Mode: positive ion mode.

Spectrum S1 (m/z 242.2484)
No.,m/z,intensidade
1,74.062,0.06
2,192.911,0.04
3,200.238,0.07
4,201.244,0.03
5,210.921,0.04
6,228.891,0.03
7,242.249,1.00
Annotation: Best ion formula, uncertain: C15H32NO+. Retention time: 10.4 min.

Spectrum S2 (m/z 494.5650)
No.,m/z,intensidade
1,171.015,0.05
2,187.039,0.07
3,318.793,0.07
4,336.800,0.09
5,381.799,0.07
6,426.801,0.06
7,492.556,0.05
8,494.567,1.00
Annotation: Reads as inorganic or metal-containing ion. Confidence 0.80. Retention time: 10.6 min.

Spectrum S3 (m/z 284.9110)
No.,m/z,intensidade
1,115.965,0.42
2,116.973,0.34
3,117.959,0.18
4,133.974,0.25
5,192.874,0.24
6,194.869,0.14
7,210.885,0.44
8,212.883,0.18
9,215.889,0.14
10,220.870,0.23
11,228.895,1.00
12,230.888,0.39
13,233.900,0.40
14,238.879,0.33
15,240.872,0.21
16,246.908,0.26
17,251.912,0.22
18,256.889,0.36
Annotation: Reads as inorganic or metal-containing ion. Confidence 0.80. Retention time: 11.3 min.

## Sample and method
Mass spectrometer: maXis
Method: no injection blank
Run type: blank
Data set: GFOP - Food - Plate15 grain
